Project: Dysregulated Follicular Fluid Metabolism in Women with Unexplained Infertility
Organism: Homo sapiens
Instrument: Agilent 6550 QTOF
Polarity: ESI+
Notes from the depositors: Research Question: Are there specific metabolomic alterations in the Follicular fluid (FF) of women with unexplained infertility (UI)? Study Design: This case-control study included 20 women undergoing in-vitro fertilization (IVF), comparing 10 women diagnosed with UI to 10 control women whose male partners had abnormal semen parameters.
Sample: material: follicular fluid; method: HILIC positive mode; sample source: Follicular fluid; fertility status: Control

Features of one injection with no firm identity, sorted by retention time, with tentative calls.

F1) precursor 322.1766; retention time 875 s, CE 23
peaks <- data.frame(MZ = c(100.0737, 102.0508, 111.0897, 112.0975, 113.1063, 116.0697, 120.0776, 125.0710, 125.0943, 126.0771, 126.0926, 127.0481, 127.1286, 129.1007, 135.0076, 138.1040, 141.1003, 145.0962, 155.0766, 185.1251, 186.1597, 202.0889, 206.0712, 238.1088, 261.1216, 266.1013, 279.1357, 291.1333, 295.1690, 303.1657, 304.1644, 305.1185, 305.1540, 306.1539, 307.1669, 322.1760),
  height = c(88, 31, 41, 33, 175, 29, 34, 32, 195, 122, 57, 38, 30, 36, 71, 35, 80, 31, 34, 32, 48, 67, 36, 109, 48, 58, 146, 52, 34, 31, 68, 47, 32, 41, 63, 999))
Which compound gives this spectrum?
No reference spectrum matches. No formula scored well. Losses from the precursor: CH5N to 291.1333. Fragments with one fitting formula: 145.0962 C6H13N2O2+, 129.1007 C6H13N2O+, 116.0697 C5H10NO2+, 113.1063 C6H13N2+.

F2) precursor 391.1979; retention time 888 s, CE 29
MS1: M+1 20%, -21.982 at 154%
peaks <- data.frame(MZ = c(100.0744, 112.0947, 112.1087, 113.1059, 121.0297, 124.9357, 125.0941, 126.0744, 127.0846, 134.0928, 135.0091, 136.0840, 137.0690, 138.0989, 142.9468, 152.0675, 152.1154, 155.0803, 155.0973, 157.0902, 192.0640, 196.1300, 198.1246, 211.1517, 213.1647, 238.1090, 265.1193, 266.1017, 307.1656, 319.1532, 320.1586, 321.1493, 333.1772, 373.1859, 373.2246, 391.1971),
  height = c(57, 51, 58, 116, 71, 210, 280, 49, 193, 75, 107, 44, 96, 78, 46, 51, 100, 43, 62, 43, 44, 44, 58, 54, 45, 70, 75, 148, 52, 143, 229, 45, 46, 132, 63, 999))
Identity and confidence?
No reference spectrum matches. No formula scored well. Fragments with one fitting formula: 155.0803 C7H11N2O2+.

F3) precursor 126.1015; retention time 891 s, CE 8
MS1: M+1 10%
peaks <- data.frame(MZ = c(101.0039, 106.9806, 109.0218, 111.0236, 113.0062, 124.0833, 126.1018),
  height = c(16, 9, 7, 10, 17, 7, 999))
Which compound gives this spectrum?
Best ion formula, uncertain: C6H12N3+. A better scan would help confirm this.

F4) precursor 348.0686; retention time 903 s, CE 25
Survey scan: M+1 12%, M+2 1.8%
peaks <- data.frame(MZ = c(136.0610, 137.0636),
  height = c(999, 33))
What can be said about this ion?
Best ion formula, uncertain: C10H15N5O7P+. A better scan would help confirm this. (p = 0.84).
Peak formulas, by exact mass: 136.0610 C5H6N5+
Possible structures for C10H14N5O7P [M+H]+ (probability): 2'-Adenylic acid, Nc1ncnc2c1ncn2C1OC(CO)C(O)C1OP(=O)(O)O 0.20; 3'-AMP, Nc1ncnc2c1ncn2C1OC(CO)C(OP(=O)(O)O)C1O 0.03; adenosine 5'-monophosphate, Nc1ncnc2c1ncn2C1OC(COP(=O)(O)O)C(O)C1O 0.03; other 0.74

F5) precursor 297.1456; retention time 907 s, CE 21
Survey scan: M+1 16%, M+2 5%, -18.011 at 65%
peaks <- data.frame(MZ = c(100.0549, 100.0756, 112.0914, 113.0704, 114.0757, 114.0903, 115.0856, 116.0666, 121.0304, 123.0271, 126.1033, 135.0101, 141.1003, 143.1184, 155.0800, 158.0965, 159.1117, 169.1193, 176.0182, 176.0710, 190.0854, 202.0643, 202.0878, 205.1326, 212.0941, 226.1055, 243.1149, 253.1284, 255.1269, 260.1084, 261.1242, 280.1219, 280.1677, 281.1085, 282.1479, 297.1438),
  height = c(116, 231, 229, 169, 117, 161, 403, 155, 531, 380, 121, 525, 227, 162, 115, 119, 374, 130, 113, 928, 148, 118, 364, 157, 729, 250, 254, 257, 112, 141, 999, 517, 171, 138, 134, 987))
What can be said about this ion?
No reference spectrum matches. No formula scored well. Losses from the precursor: 2 H2O to 261.1242, 3 H2O to 243.1149. Fragments with one fitting formula: 159.1117 C7H15N2O2+, 115.0856 C5H11N2O+, 114.0903 C6H12NO+, 113.0704 C5H9N2O+.

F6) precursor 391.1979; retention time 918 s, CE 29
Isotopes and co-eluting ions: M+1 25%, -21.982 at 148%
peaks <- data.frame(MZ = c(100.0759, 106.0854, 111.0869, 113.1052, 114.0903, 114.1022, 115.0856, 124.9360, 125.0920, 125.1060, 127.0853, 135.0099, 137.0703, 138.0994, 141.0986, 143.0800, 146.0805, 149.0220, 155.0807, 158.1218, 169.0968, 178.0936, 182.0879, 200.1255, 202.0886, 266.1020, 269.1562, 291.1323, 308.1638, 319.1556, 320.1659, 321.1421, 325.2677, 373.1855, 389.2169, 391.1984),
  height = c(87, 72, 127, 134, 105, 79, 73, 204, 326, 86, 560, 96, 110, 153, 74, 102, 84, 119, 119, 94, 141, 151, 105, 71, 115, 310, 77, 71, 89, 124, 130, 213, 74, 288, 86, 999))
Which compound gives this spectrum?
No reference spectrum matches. No formula scored well. Fragments with one fitting formula: 155.0807 C7H11N2O2+, 143.0800 C6H11N2O2+, 137.0703 C7H9N2O+, 127.0853 C6H11N2O+, 125.1060 C7H13N2+, 115.0856 C5H11N2O+, 114.0903 C6H12NO+, 106.0854 C4H12NO2+.

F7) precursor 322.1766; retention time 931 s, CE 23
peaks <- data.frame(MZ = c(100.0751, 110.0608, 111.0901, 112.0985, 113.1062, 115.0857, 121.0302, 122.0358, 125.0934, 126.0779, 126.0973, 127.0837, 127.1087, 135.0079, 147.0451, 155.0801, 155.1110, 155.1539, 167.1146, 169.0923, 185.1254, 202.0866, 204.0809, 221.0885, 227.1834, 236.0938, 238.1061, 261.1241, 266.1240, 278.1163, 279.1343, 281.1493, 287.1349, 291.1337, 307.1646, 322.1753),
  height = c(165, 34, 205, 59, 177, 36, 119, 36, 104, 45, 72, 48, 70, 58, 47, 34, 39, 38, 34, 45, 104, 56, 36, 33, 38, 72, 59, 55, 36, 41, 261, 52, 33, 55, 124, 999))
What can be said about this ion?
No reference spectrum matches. No formula scored well. Losses from the precursor: CH5N to 291.1337. Fragments with one fitting formula: 155.0801 C7H11N2O2+, 115.0857 C5H11N2O+, 113.1062 C6H13N2+, 100.0751 C5H10NO+.

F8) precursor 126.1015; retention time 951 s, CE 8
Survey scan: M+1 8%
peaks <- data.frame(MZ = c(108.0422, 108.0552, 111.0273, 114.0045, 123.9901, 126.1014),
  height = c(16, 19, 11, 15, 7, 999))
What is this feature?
Best ion formula, uncertain: C6H12N3+.

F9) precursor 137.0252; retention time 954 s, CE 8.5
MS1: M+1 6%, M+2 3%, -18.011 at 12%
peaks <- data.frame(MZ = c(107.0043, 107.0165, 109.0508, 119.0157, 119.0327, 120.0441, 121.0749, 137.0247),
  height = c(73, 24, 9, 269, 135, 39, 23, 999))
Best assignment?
Best ion formula, uncertain: C4H9O3S+. A better scan would help confirm this. (p = 0.72).
Peak formulas, by exact mass: 119.0157 C4H7O2S+ loss of H2O; 137.0247 C4H9O3S+ (precursor)

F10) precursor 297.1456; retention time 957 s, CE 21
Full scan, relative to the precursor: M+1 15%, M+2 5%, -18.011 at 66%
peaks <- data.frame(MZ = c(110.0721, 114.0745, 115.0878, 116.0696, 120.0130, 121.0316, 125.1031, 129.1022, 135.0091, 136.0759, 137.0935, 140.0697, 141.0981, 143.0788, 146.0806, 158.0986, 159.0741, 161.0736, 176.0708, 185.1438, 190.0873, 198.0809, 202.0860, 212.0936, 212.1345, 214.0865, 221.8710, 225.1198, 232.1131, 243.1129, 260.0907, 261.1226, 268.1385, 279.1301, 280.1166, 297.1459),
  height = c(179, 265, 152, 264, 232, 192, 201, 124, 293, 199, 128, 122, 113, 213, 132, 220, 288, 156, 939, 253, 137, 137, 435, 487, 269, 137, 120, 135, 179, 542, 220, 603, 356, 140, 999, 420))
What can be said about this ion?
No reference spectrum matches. No formula scored well. Fragments with one fitting formula: 116.0696 C5H10NO2+.

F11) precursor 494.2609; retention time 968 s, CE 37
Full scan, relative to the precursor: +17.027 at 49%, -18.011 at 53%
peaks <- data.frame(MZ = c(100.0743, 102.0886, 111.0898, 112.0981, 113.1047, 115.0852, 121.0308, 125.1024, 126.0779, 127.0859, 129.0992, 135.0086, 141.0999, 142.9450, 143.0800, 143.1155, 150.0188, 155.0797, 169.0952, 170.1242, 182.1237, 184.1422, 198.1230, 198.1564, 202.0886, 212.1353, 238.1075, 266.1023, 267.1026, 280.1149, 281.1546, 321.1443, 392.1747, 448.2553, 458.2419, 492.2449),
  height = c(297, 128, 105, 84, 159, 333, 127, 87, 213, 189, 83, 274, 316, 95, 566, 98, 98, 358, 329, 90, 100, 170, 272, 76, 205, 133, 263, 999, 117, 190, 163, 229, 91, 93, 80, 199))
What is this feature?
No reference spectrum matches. No formula scored well. Fragments with one fitting formula: 169.0952 C8H13N2O2+, 143.0800 C6H11N2O2+, 127.0859 C6H11N2O+, 115.0852 C5H11N2O+.

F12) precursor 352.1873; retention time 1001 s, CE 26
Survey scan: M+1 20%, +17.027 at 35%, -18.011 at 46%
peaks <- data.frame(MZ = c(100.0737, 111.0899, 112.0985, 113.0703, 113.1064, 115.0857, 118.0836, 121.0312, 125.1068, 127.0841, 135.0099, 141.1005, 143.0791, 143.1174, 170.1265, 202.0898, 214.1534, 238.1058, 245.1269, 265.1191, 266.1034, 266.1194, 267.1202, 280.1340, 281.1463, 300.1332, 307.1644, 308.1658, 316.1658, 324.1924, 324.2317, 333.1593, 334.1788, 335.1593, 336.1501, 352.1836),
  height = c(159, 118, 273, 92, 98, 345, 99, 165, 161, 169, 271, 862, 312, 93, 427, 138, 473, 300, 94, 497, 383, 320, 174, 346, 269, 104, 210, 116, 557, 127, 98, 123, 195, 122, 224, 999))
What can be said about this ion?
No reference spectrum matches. No formula scored well. Losses from the precursor: CO to 324.1924, 2 H2O to 316.1658. Fragments with one fitting formula: 125.1068 C7H13N2+, 115.0857 C5H11N2O+, 113.1064 C6H13N2+, 113.0703 C5H9N2O+.

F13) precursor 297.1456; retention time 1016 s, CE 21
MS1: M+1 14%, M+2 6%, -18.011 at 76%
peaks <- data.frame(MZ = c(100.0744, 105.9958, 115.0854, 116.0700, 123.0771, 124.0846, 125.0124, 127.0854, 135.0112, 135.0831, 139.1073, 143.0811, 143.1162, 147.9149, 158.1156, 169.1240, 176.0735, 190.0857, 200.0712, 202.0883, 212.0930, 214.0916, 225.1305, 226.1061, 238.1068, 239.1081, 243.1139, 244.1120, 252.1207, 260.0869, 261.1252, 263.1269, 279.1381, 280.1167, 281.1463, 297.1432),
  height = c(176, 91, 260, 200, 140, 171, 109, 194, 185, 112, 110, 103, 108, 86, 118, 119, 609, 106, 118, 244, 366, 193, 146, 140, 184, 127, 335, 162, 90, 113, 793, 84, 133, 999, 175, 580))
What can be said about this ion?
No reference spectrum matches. No formula scored well. Losses from the precursor: 2 H2O to 261.1252, 3 H2O to 243.1139. Fragments with one fitting formula: 143.1162 C7H15N2O+, 127.0854 C6H11N2O+, 116.0700 C5H10NO2+, 115.0854 C5H11N2O+, 100.0744 C5H10NO+.

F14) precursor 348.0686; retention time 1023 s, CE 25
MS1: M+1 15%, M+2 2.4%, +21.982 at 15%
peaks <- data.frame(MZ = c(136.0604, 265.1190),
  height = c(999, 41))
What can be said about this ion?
[M+H]+ of C10H14N5O7P; probably adenosine 5'-monophosphate, Nc1ncnc2c1ncn2C1OC(COP(=O)(O)O)C(O)C1O or a near isomer. (p = 0.83).
Peak formulas, by exact mass: 136.0604 C5H6N5+
Possible structures for C10H14N5O7P [M+H]+ (probability): adenosine 5'-monophosphate, Nc1ncnc2c1ncn2C1OC(COP(=O)(O)O)C(O)C1O 0.39; other 0.61

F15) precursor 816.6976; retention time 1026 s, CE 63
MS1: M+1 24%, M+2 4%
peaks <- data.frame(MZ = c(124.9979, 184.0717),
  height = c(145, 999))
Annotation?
Likely the lipid SM 42:1;O2 (C47H95N2O6P, [M+H]+). What was isolated is the M+1 isotope of that ion. (p = 0.88)

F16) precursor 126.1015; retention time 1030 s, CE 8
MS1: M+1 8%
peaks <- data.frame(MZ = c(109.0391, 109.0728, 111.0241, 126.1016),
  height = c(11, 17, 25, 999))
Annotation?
Best ion formula, uncertain: C6H12N3+.
